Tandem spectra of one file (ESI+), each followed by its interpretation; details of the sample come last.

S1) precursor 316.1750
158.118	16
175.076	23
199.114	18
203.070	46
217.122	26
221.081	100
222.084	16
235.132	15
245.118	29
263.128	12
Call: [M+NH4]+ of C15H22O6; a weak lead is Hydroheptilidic-acid, CC(C)C1CCC2(O)COC(=O)C2C1C=C(CO)C(=O)O or something close to it. Retention 189 s.
Annotated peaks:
  158.118 = C8H16NO2+ (C7H10O4 lost)
  203.070 = C12H11O3+ (C3H15NO3 lost)
  217.122 = C14H17O2+ (CH9NO4 lost)
  221.081 = C12H13O4+ (C3H13NO2 lost)
  235.132 = C14H19O3+ (CH7NO3 lost)
  245.118 = C15H17O3+ (H9NO3 lost)
  263.128 = C15H19O4+ (2 H2O + NH3 lost)
Candidates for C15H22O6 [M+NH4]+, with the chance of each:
  0.30 Hydroheptilidic-acid, CC(C)C1CCC2(O)COC(=O)C2C1C=C(CO)C(=O)O
  0.12 CC(C)C1CCC(O)(CO)C2C(=O)OCC(C(=O)O)=CC12
  0.58 not listed

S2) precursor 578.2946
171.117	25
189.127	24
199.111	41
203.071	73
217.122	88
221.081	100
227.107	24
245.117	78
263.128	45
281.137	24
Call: Ion formula probably C30H44NO10+. Likely class: Prenol lipids. Retention 315 s.
Annotated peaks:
  171.117 = C13H15+
  189.127 = C13H17O+
  199.111 = C14H15O+
  203.071 = C12H11O3+
  217.122 = C14H17O2+
  221.081 = C12H13O4+
  227.107 = C15H15O2+
  245.117 = C15H17O3+
  263.128 = C15H19O4+
  281.137 = C15H21O5+
Candidates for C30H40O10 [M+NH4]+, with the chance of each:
  0.27 aspergilloid A, CC(C)C1CCC2=C(C(=O)OC2)C1C=C(CO)C(=O)OCC1(O)CCC(C(C)C)C2C=C(C(=O)O)COC(=O)C21
  0.13 CC(C)C1CCC(O)(COC(=O)C2=CC3C(C(C)C)CCC4(CO4)C3C(=O)OC2)C2C(=O)OCC(C(=O)O)=CC12
  0.11 Divirensol G, CC(C)C1CCC2=C(C(=O)OC2)C1C=C(CO)C(=O)OC12CCC(C(C)C)C(C=C(CO)C(=O)O)C1C(=O)OC2
  0.49 not listed

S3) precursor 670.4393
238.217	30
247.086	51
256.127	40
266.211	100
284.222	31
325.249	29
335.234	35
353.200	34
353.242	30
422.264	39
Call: Ion formula probably C33H60N5O9+. Retention 386 s.
Annotated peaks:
  238.217 = C15H28NO+
  247.086 = C16H11N2O+
  266.211 = C16H28NO2+
  284.222 = C16H30NO3+
  325.249 = C18H33N2O3+
  335.234 = C19H31N2O3+
Candidates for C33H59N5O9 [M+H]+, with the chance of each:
  0.38 Stephensiolide I, CCCCCCCCCCCC(=O)NC1C(=O)NC(CO)C(=O)NC(CO)C(=O)NC(C(C)C)C(=O)NC(C(C)CC)C(=O)OC1C
  0.62 not listed

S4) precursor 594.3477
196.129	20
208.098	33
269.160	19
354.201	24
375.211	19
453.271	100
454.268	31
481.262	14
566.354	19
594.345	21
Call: C29H48N5O8+; most likely C29H47N5O8 as [M+H]+. No structure assigned. Likely class: Peptidomimetics. Retention 258 s.
Annotated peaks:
  196.129 = C6H18N3O4+
  208.098 = C11H14NO3+
  269.160 = C11H25O7+
  453.271 = C22H37N4O6+ (C7H11NO2 lost)
  566.354 = C28H48N5O7+ (CO lost)
  594.345 = C29H48N5O8+ precursor
Candidates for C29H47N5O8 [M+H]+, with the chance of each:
  0.21 Destruxin E, CCC(C)C1NC(=O)C2CCCN2C(=O)C(CC2CO2)OC(=O)CCNC(=O)C(C)N(C)C(=O)C(C(C)C)N(C)C1=O
  0.03 CC(C)C1NC(=O)C2C(C)CCN2C(=O)C(CC2CO2)OC(=O)CCNC(=O)C(C)N(C)C(=O)C(C(C)C)N(C)C1=O (in silico)
  0.76 not listed

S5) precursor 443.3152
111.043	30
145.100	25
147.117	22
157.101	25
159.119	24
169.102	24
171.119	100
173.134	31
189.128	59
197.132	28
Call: Ion formula probably C28H43O4+. Retention 405 s.

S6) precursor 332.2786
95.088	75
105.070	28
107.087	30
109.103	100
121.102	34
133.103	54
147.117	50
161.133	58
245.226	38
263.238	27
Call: Ion formula probably C18H38NO4+. Retention 387 s.

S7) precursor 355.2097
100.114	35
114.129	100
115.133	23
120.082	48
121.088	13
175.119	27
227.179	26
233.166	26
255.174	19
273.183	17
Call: Low-mass fragments fit 120.082 C8H10N+. Commonly read as 120.082 (phenylalanine immonium), though other structures fit. Retention 216 s.

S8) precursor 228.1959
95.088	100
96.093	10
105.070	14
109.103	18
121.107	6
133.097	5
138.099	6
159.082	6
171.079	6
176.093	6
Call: Ion formula probably C13H26NO2+. Some main peaks are unassigned, so the spectrum may be mixed. Retention 419 s.

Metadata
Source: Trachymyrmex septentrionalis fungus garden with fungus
Instrument: maXis
Method: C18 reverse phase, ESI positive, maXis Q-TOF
Extract: dichloromethane-methanol 2:1
Material: fungus garden
Strain: JKS1884
Project: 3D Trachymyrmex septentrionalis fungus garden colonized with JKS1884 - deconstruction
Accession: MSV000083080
